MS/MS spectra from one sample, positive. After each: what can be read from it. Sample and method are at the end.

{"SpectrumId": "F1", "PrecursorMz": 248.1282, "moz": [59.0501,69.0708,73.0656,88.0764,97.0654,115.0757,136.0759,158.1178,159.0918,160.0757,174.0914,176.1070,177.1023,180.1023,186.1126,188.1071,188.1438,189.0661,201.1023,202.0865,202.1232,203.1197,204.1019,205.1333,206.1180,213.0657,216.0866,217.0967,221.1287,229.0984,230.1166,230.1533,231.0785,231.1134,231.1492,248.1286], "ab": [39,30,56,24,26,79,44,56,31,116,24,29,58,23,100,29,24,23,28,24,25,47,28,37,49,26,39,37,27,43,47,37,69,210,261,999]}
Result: Losses from the precursor: C2H2O to 206.1180, C2H4O2 to 188.1071. Best ion formula, uncertain: C14H18NO3+. RT 3.1 min.

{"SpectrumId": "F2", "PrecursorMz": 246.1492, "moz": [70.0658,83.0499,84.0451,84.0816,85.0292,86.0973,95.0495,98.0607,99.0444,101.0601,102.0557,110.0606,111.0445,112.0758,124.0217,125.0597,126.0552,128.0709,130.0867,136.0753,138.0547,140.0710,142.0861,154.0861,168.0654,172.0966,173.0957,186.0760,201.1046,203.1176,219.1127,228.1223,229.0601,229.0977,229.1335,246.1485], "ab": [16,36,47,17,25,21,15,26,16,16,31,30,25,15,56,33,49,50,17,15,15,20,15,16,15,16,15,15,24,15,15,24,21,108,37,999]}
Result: By mass alone: 102.0557 C4H8NO2+, 84.0451 C4H6NO+, 83.0499 C5H7O+. Formula: undetermined. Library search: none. RT 3.1 min.

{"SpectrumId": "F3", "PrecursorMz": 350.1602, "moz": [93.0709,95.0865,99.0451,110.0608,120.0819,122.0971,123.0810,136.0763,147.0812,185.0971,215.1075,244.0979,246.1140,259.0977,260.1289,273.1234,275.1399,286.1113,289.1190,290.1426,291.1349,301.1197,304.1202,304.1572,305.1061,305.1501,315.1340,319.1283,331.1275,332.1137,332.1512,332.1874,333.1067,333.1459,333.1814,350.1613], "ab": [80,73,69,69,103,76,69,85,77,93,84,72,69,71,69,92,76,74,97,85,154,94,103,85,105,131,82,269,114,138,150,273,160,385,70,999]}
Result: Losses from the precursor: H2O to 332.1512, C2H6O to 304.1202, C3H9NO2 to 259.0977, C8H13NO5 to 147.0812. Ion C18H24NO6+, likely [M+H]+ of C18H23NO6; structure open. RT 3.9 min.

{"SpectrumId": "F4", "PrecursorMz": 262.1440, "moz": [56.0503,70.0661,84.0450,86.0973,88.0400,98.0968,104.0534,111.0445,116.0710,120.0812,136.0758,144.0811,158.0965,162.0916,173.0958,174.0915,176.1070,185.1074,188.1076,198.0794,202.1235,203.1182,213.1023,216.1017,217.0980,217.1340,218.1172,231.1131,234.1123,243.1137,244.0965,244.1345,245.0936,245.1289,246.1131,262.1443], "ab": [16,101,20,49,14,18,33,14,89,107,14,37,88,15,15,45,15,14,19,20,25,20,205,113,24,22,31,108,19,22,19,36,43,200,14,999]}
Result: Losses from the precursor: H2O to 244.1345, C2H6O to 216.1017, C2H4O2 to 202.1235. Best ion formula, uncertain: C15H20NO3+. Confidence 0.72. RT 3.4 min.

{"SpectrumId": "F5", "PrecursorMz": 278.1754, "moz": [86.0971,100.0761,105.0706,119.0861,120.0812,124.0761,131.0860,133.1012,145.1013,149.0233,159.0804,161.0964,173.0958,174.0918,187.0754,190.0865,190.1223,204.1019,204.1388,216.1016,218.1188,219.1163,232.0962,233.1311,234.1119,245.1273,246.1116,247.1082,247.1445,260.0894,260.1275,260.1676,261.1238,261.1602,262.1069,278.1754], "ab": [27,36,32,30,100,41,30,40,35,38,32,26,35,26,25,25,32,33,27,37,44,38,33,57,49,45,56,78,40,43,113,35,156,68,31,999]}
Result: Best ion formula, uncertain: C16H24NO3+. RT 4.0 min.

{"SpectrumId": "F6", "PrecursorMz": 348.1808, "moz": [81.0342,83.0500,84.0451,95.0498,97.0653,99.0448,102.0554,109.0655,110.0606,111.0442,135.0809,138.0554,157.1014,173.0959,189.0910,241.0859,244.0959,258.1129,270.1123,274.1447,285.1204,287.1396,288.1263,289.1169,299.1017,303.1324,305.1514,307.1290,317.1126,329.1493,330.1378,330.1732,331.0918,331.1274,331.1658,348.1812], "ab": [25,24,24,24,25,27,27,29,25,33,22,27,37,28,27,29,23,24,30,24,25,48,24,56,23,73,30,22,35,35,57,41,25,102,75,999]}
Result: Best ion formula, uncertain: C19H26NO5+. RT 3.6 min.

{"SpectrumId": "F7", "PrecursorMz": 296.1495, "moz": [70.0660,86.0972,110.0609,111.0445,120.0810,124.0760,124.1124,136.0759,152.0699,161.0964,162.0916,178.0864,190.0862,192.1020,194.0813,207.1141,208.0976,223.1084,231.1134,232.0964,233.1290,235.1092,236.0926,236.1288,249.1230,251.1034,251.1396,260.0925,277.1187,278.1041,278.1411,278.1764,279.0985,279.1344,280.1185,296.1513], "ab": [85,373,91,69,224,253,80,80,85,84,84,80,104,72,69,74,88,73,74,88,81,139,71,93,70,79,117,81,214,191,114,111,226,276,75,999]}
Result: Losses from the precursor: C2H4O2 to 236.1288. Best ion formula, uncertain: C15H22NO5+. Confidence 0.82. RT 3.1 min.

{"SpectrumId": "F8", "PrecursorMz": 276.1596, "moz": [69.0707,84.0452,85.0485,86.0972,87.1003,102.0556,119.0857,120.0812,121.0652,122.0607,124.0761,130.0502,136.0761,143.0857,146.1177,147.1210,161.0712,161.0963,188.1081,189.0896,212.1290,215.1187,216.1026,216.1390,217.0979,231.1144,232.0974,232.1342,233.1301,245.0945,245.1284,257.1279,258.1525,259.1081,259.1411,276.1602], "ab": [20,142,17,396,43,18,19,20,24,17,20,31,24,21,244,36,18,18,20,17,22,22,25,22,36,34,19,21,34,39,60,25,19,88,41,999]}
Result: Best ion formula, uncertain: C16H22NO3+. Confidence 0.82. RT 3.8 min.

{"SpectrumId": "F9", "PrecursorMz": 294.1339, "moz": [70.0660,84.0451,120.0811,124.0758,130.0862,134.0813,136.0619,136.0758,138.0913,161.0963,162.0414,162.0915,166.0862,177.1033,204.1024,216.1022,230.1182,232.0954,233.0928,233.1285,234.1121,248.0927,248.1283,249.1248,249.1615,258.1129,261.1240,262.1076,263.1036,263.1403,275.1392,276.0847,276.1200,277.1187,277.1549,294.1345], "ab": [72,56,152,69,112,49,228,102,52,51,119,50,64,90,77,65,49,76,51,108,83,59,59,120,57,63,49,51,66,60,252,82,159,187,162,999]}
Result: Losses from the precursor: 2 H2O to 258.1129, CH2O2 to 248.1283, C2H6O to 248.0927, C2H4O2 to 234.1121. Ion C15H20NO5+, likely [M+H]+ of C15H19NO5; structure open. RT 3.6 min.

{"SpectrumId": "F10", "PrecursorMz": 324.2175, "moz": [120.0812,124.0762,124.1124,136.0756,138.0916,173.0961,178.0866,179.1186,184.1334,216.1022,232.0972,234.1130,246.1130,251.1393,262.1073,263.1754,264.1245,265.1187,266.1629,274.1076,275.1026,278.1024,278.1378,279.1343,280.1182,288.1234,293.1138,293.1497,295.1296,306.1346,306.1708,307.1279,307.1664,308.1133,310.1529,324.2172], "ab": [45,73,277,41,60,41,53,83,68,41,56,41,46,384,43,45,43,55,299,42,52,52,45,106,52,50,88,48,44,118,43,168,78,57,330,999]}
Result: By mass alone: 124.1124 C8H14N+, 120.0812 C8H10N+. Formula: undetermined. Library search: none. RT 3.8 min.

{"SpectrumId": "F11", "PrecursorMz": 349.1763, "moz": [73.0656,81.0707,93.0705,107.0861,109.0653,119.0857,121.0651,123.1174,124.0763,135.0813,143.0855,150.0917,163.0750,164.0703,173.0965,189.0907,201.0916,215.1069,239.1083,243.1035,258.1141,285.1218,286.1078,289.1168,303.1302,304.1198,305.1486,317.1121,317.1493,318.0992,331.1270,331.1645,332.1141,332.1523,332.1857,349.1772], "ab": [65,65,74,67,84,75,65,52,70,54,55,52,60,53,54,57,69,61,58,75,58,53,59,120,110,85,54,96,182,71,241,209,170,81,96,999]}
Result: Losses from the precursor: C2H7N to 304.1198, C3H9NO2 to 258.1141. Best ion formula, uncertain: C18H25N2O5+. Confidence 0.72. RT 4.0 min.

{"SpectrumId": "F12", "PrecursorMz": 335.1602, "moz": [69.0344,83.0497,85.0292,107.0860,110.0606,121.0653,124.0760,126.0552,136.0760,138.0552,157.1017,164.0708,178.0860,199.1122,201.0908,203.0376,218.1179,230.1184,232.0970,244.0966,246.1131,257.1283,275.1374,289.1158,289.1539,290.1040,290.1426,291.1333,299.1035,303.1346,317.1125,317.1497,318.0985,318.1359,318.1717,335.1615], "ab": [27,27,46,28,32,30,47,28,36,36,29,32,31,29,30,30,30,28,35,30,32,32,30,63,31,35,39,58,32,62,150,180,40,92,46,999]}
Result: Losses from the precursor: NH3 to 318.1359, H2O to 317.1497, CH4O to 303.1346, C2H7N to 290.1040. Best ion formula, uncertain: C17H23N2O5+. Confidence 0.75. RT 3.6 min.

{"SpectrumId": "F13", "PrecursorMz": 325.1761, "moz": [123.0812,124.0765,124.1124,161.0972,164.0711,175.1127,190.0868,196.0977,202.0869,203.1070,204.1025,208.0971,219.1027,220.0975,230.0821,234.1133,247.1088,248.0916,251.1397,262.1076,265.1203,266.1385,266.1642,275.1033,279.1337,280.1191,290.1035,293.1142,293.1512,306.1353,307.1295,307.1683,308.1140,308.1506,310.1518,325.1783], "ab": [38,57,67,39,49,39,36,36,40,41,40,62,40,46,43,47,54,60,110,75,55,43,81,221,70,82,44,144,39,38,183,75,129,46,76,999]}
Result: Losses from the precursor: NH3 to 308.1506, C2H7N to 280.1191, C2H6O to 279.1337, C3H9NO2 to 234.1133. Best ion formula, uncertain: C16H25N2O5+. Another ion of the same compound would help confirm this. Confidence 0.87. RT 3.9 min.

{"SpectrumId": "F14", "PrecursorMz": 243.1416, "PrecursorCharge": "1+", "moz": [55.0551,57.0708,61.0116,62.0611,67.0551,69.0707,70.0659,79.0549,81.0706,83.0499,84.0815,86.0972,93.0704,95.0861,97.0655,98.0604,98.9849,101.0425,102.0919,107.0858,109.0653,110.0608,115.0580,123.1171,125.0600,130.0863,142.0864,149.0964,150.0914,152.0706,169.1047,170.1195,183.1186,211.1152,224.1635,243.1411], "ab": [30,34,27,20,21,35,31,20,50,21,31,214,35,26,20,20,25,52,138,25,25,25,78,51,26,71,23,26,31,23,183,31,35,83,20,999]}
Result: Losses from the precursor: CH4O to 211.1152. By mass alone: 123.1171 C9H15+, 102.0919 C5H12NO+, 86.0972 C5H12N+. Formula: undetermined. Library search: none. RT 3.5 min.

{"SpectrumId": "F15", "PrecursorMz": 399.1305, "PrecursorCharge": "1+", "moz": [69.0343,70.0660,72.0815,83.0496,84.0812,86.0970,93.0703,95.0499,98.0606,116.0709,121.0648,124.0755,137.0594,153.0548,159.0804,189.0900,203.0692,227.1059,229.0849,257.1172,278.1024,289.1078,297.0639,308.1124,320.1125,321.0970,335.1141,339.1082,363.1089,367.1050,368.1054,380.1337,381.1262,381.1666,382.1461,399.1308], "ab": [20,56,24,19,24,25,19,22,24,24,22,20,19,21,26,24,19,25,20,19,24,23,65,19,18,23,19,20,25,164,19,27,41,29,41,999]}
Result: Losses from the precursor: CH4O to 367.1050, 2 H2O to 363.1089, CH2O2 + H2O to 335.1141. By mass alone: 86.0970 C5H12N+, 72.0815 C4H10N+, 70.0660 C4H8N+. Tentative formulas, best first: C19H19N4O6+ 0.24. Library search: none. RT 3.9 min.

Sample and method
Listed for the study as a whole: Synechococcus, environmental samples
Acquired on: Q Exactive
Material: marine DOM
Method: Pos mode, MS2
Study: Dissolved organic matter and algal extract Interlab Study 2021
